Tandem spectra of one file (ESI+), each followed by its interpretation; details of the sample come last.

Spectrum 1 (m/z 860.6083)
major [> 15 %]:
518.4937 [C34H64NO2+], 842.5981 [C46H84NO12+ (H2O lost)], 860.6080 [precursor]
minor [≤ 15 %]:
262.2536 [C18H32N+], 264.2675 [C18H34N+], 413.2679 [C26H37O4+], 413.2851, 414.2731 [C26H38O4+•], 470.3556, 488.4914, 500.4836 [C34H62NO+], 536.5076, 698.5420, 784.5910 [C44H82NO10+ (C2H4O3 lost)], 800.5409, 801.5621, 802.5316 [C42H76NO13+ (C4H10 lost)], 802.5783
-> A weak lead: Hex2Cer 34:2;O2, C46H85NO13, [M+H]+. Retention 326 s.

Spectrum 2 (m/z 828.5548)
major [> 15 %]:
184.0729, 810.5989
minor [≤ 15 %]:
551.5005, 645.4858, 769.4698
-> Ion formula probably C48H79NO8P+. Retention 331 s.

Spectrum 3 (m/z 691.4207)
major [> 15 %]:
301.1397 [C16H22NaO4+], 413.2661, 691.4150 [precursor]
-> Ion formula probably C40H60NaO8+. Retention 307 s.

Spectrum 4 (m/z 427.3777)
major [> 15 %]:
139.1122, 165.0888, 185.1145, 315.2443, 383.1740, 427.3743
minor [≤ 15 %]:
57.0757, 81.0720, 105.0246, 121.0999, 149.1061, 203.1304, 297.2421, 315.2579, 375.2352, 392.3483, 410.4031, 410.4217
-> Ion formula C26H51O4+; adduct and structure open. A better scan would help confirm this. Retention 337 s.

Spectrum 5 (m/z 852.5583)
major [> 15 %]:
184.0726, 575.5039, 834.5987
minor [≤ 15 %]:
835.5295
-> Ion formula probably C43H83NO13P+. A better scan would help confirm this. Retention 321 s.

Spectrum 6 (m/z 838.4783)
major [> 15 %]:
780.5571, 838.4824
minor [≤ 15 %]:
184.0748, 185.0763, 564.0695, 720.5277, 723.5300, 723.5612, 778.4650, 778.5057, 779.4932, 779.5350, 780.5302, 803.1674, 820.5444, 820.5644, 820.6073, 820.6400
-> Ion formula probably C48H69KN3O7+. This ion alone may not settle the call. Retention 321 s.

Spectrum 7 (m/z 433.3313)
major [> 15 %]:
149.0237 [C8H5O3+], 433.3310 [precursor]
minor [≤ 15 %]:
57.0714, 71.0869, 85.1021 [C6H13+], 99.1168, 119.0863 [C9H11+], 120.0864, 127.1478 [C9H19+], 141.1645 [C10H21+], 167.0327 [C8H7O4+], 275.1639 [C17H23O3+ (C10H22O lost)], 289.1791 [C18H25O3+ (C9H20O lost)], 293.1780, 307.1892 [C18H27O4+ (C9H18 lost)], 416.2122
-> Likely formula C27H44O4 ([M+H]+, ion C27H45O4+). Likely class: Benzene and substituted derivatives. Retention 307 s.
Possible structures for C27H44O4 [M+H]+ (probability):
  2-O-decyl 1-O-nonyl benzene-1,2-dicarboxylate, CCCCCCCCCCOC(=O)c1ccccc1C(=O)OCCCCCCCCC (30%)
  CC(C)CCCCCCCOC(=O)c1ccccc1C(=O)OCCCCCCC(C)C (3%)
  CC(CCCOC(=O)c1ccccc1C(=O)OCCC(C)CC(C)(C)C)CC(C)(C)C (in silico) (3%)
  something else (64%)

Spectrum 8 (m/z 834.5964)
major [> 15 %]:
492.4776 [C32H62NO2+], 816.5872 [C44H82NO12+ (H2O lost)], 834.5968 [precursor]
minor [≤ 15 %]:
236.2369 [C16H30N+], 264.2680 [C18H34N+], 474.4701, 510.4878 [C32H64NO3+], 654.5345 [C38H72NO7+ (C6H12O6 lost)], 774.5236
-> A weak lead: Hex2Cer 32:1;O2, C44H83NO13, [M+H]+. Retention 313 s.

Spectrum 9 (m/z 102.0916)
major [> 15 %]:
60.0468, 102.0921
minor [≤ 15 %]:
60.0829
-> Ion formula probably C5H12NO+. Retention 332 s.

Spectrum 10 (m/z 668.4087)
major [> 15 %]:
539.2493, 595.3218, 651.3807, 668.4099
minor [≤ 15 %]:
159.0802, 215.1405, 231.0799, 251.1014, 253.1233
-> Losses from the precursor: NH3 to 651.3807. Ranked ion formulas (unconfirmed): C34H58N3O10+, score 0.15. Retention 328 s.

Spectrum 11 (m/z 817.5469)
major [> 15 %]:
219.1743 [C15H23O+], 564.3441 [C33H46N3O5+], 688.3975 [C40H54N3O7+ (C8H19N lost)], 782.5150 [C48H68N3O6+ (H2O + NH3 lost)], 817.5474 [precursor]
minor [≤ 15 %]:
163.1117, 217.1585 [C15H21O+], 260.1642 [C16H22NO2+], 346.1755 [C18H24N3O4+], 576.2662, 632.3360 [C36H46N3O7+ (C12H27N lost)], 744.4585 [C44H62N3O7+ (C4H11N lost)], 759.5753
-> Likely formula C48H69N3O7 ([M+NH4]+, ion C48H73N4O7+). Likely class: Benzene and substituted derivatives. Retention 320 s.
Possible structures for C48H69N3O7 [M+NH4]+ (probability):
  CC(C)(C)c1cc(Cn2c(=O)n(Cc3cc(C(C)(C)C)c(O)c(C(C)(C)C)c3)c(=O)n(C(O)c3cc(C(C)(C)C)c(O)c(C(C)(C)C)c3)c2=O)cc(C(C)(C)C)c1O (in silico) (12%)
  CC(C)(C)c1cc(Cn2c(=O)n(Cc3cc(C(C)(C)C)c(O)c(C(C)(C)C)c3)c(=O)n(Cc3cc(C(C)(C)C)c(O)c(C(C)(C)CO)c3)c2=O)cc(C(C)(C)C)c1O (in silico) (4%)
  something else (84%)

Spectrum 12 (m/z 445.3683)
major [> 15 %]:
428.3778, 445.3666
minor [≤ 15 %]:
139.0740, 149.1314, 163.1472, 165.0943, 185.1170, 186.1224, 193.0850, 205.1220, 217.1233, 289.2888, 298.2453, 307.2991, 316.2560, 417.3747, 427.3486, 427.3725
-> Ion formula probably C29H49O3+. The call may need more than this one scan. Retention 339 s.

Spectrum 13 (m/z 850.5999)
major [> 15 %]:
832.5880 [C48H83NO8P+ (H2O lost)], 850.5962 [precursor]
minor [≤ 15 %]:
184.0736 [C5H15NO4P+]
-> Probably PC 40:6;O, C48H84NO9P, as [M+H]+. Retention 314 s.

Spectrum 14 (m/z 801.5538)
major [> 15 %]:
219.1744 [C15H23O+], 784.5275 [C48H70N3O6+ (NH3 lost)], 801.5542 [precursor]
minor [≤ 15 %]:
203.1431 [C14H19O+], 220.0284, 220.1445 [C12H18N3O+], 566.3601, 672.4010, 728.4662 [C44H62N3O6+ (C4H11N lost)], 798.9993
-> Tentatively Irganox 3114, CC(C)(C)c1cc(Cn2c(=O)n(Cc3cc(C(C)(C)C)c(O)c(C(C)(C)C)c3)c(=O)n(Cc3cc(C(C)(C)C)c(O)c(C(C)(C)C)c3)c2=O)cc(C(C)(C)C)c1O (C48H69N3O6, [M+NH4]+). Likely class: Benzene and substituted derivatives. Retention 338 s.
Possible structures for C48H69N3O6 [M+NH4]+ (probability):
  Irganox 3114, CC(C)(C)c1cc(Cn2c(=O)n(Cc3cc(C(C)(C)C)c(O)c(C(C)(C)C)c3)c(=O)n(Cc3cc(C(C)(C)C)c(O)c(C(C)(C)C)c3)c2=O)cc(C(C)(C)C)c1O (66%)
  something else (34%)

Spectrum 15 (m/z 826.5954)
major [> 15 %]:
184.0730 [C5H15NO4P+], 808.5823 [C46H83NO8P+ (H2O lost)], 826.5941 [precursor]
-> A weak lead: PC 38:4;O, C46H84NO9P, [M+H]+. A better scan would help confirm this. Retention 323 s.

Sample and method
Method: positive mode QTOF
Run type: pooled QC
Project: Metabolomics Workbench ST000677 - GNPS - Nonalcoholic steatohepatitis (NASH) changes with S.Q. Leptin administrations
